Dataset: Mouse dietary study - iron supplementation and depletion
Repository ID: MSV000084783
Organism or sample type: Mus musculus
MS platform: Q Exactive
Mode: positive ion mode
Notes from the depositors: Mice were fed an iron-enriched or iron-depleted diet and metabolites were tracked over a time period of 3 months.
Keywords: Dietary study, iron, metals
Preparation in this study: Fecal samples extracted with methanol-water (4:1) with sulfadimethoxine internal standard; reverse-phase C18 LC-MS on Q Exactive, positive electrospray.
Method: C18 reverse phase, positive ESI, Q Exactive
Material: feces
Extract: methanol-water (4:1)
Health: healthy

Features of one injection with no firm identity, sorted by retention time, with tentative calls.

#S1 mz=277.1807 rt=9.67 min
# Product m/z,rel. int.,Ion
179.1069,0.133,C11H15O2+ (C6H10O lost)
235.1695,1.000,C15H23O2+ (C2H2O lost)
277.1800,0.942,C17H25O3+ (precursor)
Call: Ion C17H25O3+, likely [M+H]+ of C17H24O3; structure open.
Candidates for C17H24O3 [M+H]+, with the chance of each: (3,6-ditert-butyl-2-formylphenyl) acetate, CC(=O)Oc1c(C(C)(C)C)ccc(C(C)(C)C)c1C=O 0.09; (2,6-ditert-butyl-4-formylphenyl) acetate, CC(=O)Oc1c(C(C)(C)C)cc(C=O)cc1C(C)(C)C 0.04; CC(=O)OC=C1C=C(C(C)(C)C)C(=O)C(C(C)(C)C)=C1 0.03; not listed 0.84

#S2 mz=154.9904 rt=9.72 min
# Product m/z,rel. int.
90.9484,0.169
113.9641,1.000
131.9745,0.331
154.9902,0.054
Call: Reads as iron adduct ion (FeC4H7N2O+).

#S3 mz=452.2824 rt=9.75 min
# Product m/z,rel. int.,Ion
81.0706,0.179,C6H9+
92.0169,0.034,
93.0706,0.071,C7H9+
95.0863,0.178,C7H11+
107.0861,0.078,C8H11+
109.1015,0.149,C8H13+
119.0861,0.051,C9H11+
120.0117,0.176,C3H6NO2S+
120.9958,0.080,C3H5O3S+
121.1016,0.096,C9H13+
123.1171,0.070,C9H15+
135.1172,0.062,C10H15+
137.1332,0.039,
138.0221,0.126,C3H8NO3S+
149.1326,0.099,C11H17+
162.0221,1.000,C5H8NO3S+
163.1479,0.040,
177.1641,0.036,
180.0328,0.092,C5H10NO4S+
203.1804,0.039,
280.3004,0.032,
357.2796,0.053,C24H37O2+ (CH5NO2S lost)
Call: Tentatively CC(=O)NC(CS(=O)CC=C(C)CCC=C(C)CCC=C(C)CCC=C(C)C)C(=O)O (C25H41NO4S, [M+H]+).
Candidates for C25H41NO4S [M+H]+, with the chance of each: CC(=O)NC(CS(=O)CC=C(C)CCC=C(C)CCC=C(C)CCC=C(C)C)C(=O)O 0.51; not listed 0.49

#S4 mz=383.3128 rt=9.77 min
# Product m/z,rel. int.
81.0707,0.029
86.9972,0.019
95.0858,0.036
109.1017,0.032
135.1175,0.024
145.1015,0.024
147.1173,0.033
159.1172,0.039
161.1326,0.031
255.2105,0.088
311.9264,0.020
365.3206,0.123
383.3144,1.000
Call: Low-mass fragments fit 161.1326 C12H17+, 159.1172 C12H15+, 147.1173 C11H15+, 145.1015 C11H13+, 135.1175 C10H15+, 109.1017 C8H13+, 95.0858 C7H11+, 81.0707 C6H9+.

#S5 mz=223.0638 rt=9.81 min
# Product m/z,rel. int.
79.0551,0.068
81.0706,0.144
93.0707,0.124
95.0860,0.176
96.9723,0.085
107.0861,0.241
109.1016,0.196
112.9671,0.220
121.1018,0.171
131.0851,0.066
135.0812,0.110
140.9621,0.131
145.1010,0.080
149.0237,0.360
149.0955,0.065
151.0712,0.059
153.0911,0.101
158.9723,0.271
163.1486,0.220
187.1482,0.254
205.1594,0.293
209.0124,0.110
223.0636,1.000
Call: Low-mass fragments fit 135.0812 C9H11O+, 107.0861 C8H11+, 95.0860 C7H11+, 93.0707 C7H9+, 81.0706 C6H9+, 79.0551 C6H7+.

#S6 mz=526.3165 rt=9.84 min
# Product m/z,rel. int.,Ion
81.0706,0.057,C6H9+
83.0862,0.036,
85.1019,0.058,C6H13+
88.0399,0.432,C3H6NO2+
95.0861,0.082,C7H11+
97.1018,0.048,C7H13+
98.9847,0.128,H4O4P+
104.1076,0.135,C5H14NO+
105.1109,0.053,
106.0504,0.233,C3H8NO3+
109.1017,0.063,C8H13+
111.1171,0.031,
123.1174,0.034,
142.0265,0.121,C2H9NO4P+
155.0107,0.304,C3H8O5P+
173.0211,0.040,
184.0739,0.139,C5H15NO4P+
185.0773,0.063,
186.0783,0.052,
267.2688,0.034,
308.2953,0.031,
341.3054,1.000,C21H41O3+
354.2981,0.097,
421.2701,0.138,
465.2359,0.109,
Call: Tentatively the lipid LPS 18:0 (C24H48NO9P, [M+H]+).

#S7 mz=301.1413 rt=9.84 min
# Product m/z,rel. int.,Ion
109.1016,0.065,C8H13+
110.1048,0.037,
112.8677,0.032,
133.1014,0.090,C10H13+
147.1174,0.045,C11H15+
173.1334,0.048,C13H17+
193.1225,0.043,C12H17O2+
255.2109,0.106,
283.2825,0.050,
301.1412,1.000,C16H22NaO4+ (precursor)
Call: Ion formula probably C16H22NaO4+. A better scan would help confirm this.

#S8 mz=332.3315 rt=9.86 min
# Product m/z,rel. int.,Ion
91.0549,0.399,C7H7+
240.2688,0.242,C16H34N+ (C7H8 lost)
332.3316,1.000,C23H42N+ (precursor)
Call: [M]+ of C23H42N: Benzyl-dimethyl-tetradecylammonium, CCCCCCCCCCCCCC[N+](C)(C)Cc1ccccc1, or an isomer much like it.
Candidates for C23H42N [M]+, with the chance of each: Benzyl-dimethyl-tetradecylammonium, CCCCCCCCCCCCCC[N+](C)(C)Cc1ccccc1 0.97; not listed 0.03
